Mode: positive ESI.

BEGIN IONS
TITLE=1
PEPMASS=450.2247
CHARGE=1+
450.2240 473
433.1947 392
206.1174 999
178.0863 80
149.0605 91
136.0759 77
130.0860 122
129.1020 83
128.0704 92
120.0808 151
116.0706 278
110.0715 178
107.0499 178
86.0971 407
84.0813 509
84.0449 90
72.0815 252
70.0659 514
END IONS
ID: By mass alone: 136.0759 C8H10NO+, 120.0808 C8H10N+, 116.0706 C5H10NO2+, 110.0715 C5H8N3+, 107.0499 C7H7O+, 86.0971 C5H12N+, 84.0813 C5H10N+, 84.0449 C4H6NO+, 72.0815 C4H10N+. RT 2.4 min.

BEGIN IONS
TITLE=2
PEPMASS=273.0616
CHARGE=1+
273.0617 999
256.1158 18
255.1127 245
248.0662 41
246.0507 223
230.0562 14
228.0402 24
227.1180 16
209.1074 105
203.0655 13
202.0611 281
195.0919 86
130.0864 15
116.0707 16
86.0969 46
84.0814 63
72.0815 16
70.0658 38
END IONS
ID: Tentative composition C12H9N4O4+. A better scan would help confirm this. RT 2.4 min.

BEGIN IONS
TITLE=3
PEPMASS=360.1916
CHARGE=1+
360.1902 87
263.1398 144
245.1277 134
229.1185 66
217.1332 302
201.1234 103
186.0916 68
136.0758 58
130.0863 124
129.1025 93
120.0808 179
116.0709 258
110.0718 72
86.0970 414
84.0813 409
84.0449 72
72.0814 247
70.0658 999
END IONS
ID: Likely formula C19H25N3O4 ([M+H]+, ion C19H26N3O4+). Estimated probability 0.86. RT 2.4 min.
Ranked candidates for C19H25N3O4 [M+H]+: 49% Pro-Phe-Pro, O=C(NC(Cc1ccccc1)C(=O)N1CCCC1C(=O)O)C1CCCN1; 6% Phe-Pro-Pro, NC(Cc1ccccc1)C(=O)N1CCCC1C(=O)N1CCCC1C(=O)O; 45% none of these
Annotated peaks: 70.0658: C4H8N+; 72.0814: C4H10N+; 84.0449: C4H6NO+; 84.0813: C5H10N+; 86.0970: C5H12N+; 110.0718: C5H8N3+; 116.0709: C5H10NO2+; 120.0808: C8H10N+; 129.1025: C6H13N2O+; 130.0863: C6H12NO2+; 136.0758: C8H10NO+; 186.0916: C12H12NO+; 201.1234: C9H17N2O3+; 217.1332: C13H17N2O+; 229.1185: C10H17N2O4+; 263.1398: C14H19N2O3+; 360.1902: C19H26N3O4+ (precursor)

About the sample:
Source: Rattus norvegicus
Instrument: Q Exactive
Material: feces
Latitude and longitude as deposited: 42.06 N, 87.67 W
Time: time point 1
Extract: methanol-water methanol-water (1:1)
Strain: Sprague Dawley
Treatment: control diet
Method: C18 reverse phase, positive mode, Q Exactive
Project: ONR Primary - Stool and Plasma
